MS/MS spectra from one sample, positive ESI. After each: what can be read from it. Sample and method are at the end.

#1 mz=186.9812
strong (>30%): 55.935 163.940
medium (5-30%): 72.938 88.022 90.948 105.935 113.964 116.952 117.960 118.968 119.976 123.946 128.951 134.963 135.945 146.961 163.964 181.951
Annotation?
Likely inorganic or metal-containing ion. (p = 0.80). It comes off at 17.6 min.

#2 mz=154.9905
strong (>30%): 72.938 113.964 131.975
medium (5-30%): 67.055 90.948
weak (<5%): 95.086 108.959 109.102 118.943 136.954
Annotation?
Likely inorganic or metal-containing ion. (p = 0.80). It comes off at 17.7 min.

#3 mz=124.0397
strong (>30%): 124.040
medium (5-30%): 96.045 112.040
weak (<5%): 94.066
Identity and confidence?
Tentative composition C6H6NO2+. A better scan would help confirm this. (p = 0.64). It comes off at 17.7 min.
Peaks:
96.045 = C5H6NO+
124.040 = precursor

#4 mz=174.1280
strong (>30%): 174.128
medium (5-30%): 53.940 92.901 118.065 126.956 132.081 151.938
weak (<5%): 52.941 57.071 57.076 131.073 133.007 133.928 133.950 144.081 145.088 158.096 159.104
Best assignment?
Composition C12H16N+; not identified further. It comes off at 17.7 min.

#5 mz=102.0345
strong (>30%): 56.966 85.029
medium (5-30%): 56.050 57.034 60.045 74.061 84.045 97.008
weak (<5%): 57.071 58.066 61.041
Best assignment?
No formula scored well. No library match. It comes off at 17.7 min.

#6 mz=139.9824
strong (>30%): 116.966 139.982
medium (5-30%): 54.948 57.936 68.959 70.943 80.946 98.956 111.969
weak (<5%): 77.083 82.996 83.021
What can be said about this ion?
Likely inorganic or metal-containing ion. (p = 0.80). It comes off at 17.7 min.

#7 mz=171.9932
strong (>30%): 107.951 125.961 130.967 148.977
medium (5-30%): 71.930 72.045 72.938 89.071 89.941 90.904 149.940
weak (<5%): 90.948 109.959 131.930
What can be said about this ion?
Likely inorganic or metal-containing ion. (p = 0.80). It comes off at 17.7 min.

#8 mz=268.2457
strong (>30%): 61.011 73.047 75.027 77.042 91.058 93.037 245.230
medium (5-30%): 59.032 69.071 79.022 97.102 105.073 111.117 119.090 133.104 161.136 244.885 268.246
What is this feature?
No formula scored well. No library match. It comes off at 17.7 min.

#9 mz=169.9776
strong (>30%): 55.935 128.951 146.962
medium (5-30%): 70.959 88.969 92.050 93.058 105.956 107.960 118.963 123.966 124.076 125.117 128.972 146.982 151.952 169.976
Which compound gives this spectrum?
Likely inorganic or metal-containing ion. (p = 0.80). It comes off at 17.7 min.

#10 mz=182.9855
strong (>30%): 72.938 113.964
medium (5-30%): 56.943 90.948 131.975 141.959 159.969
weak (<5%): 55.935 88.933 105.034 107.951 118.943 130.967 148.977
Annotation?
Likely inorganic or metal-containing ion. (p = 0.80). It comes off at 17.7 min.

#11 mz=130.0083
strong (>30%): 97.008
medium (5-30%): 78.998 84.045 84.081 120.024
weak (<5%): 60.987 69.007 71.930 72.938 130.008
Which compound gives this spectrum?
Likely aluminium adduct ion: AlC3H5NO3+. (p = 0.52). It comes off at 17.7 min.

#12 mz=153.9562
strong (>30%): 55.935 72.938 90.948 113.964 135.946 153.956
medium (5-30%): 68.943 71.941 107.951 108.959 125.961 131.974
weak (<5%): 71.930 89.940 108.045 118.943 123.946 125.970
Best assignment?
Likely inorganic or metal-containing ion. (p = 0.80). It comes off at 17.7 min.

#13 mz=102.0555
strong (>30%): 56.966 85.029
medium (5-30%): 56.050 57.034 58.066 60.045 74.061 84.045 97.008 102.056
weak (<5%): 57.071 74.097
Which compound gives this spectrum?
Likely formula C4H7NO2 ([M+H]+, ion C4H8NO2+). (p = 0.73). It comes off at 17.7 min.
Peaks:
56.050 = C3H6N+
57.034 = C3H5O+
58.066 = C3H8N+
60.045 = C2H6NO+
74.061 = C3H8NO+
84.045 = C4H6NO+
85.029 = C4H5O2+
102.056 = precursor
Possible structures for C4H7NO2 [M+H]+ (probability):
Acetoacetamide, CC(=O)CC(N)=O 0.17
something else 0.83

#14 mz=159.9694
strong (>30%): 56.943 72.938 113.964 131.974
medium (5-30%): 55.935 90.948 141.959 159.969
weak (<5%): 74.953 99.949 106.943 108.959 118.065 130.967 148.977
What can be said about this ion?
Likely inorganic or metal-containing ion. (p = 0.80). It comes off at 17.7 min.

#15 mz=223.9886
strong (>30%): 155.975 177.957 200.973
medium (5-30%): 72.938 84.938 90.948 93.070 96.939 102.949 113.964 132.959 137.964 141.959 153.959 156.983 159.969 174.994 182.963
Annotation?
Likely inorganic or metal-containing ion. (p = 0.80). It comes off at 17.7 min.

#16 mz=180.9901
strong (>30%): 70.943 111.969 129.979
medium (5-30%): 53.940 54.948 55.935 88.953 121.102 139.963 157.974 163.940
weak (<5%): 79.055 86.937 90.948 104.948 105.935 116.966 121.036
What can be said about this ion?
Likely inorganic or metal-containing ion. (p = 0.80). It comes off at 17.7 min.

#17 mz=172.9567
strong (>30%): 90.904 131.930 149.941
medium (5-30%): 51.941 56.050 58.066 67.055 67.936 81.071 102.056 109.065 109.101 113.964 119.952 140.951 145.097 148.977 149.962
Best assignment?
Likely inorganic or metal-containing ion. (p = 0.80). It comes off at 17.7 min.

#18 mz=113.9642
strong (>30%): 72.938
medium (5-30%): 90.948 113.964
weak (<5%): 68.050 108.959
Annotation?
Likely inorganic or metal-containing ion. (p = 0.80). It comes off at 17.7 min.

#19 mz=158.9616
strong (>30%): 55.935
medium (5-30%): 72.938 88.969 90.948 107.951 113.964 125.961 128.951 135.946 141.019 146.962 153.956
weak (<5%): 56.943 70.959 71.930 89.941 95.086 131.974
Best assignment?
Likely inorganic or metal-containing ion. (p = 0.80). It comes off at 17.7 min.

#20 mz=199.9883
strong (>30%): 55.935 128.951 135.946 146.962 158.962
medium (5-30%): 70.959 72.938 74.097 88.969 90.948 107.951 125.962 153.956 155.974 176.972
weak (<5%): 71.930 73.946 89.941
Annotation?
Likely inorganic or metal-containing ion. (p = 0.80). It comes off at 17.7 min.

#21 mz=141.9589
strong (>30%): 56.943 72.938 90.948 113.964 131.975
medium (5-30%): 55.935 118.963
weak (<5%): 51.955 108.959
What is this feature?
Likely inorganic or metal-containing ion. (p = 0.80). It comes off at 17.7 min.

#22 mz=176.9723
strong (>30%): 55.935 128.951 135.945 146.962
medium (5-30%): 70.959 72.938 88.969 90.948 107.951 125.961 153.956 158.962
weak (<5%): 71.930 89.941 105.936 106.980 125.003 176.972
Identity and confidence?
Likely inorganic or metal-containing ion. (p = 0.80). It comes off at 17.7 min.

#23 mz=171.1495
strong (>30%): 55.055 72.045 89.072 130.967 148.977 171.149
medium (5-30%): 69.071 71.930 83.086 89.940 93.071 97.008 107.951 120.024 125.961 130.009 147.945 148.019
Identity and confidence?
Tentatively 3-Cyclohexyl-1,1-dimethylurea, CN(C)C(=O)NC1CCCCC1 (C9H18N2O, [M+H]+). (p = 0.59). It comes off at 17.7 min.
Peaks:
55.055 = C4H7+
69.071 = C5H9+
72.045 = C3H6NO+
83.086 = C6H11+
89.072 = C3H9N2O+
93.071 = C7H9+
171.149 = precursor
Possible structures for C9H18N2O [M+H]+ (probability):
3-Cyclohexyl-1,1-dimethylurea, CN(C)C(=O)NC1CCCCC1 0.59
something else 0.41

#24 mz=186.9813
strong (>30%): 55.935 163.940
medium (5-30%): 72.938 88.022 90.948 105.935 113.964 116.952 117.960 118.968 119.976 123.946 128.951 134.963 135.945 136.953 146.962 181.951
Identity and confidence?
Likely inorganic or metal-containing ion. (p = 0.80). It comes off at 17.8 min.

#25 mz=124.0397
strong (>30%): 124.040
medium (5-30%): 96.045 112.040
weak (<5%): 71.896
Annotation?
Tentative composition C6H6NO2+. A better scan would help confirm this. (p = 0.86). It comes off at 17.8 min.
Peaks:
96.045 = C5H6NO+
124.040 = precursor
Possible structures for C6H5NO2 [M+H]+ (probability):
5-hydroxypyridine-2-carbaldehyde, O=Cc1ccc(O)cn1 0.08
3-hydroxypyridine-2-carbaldehyde, O=Cc1ncccc1O 0.03
4-oxo-1H-pyridine-2-carbaldehyde, O=Cc1cc(=O)cc[nH]1 0.03
[1,3]dioxolo[4,5-b]pyridine, c1cnc2c(c1)OCO2 0.03
something else 0.83

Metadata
Organism: Mus musculus domesticus
Instrument: Q Exactive
Material: serum
Data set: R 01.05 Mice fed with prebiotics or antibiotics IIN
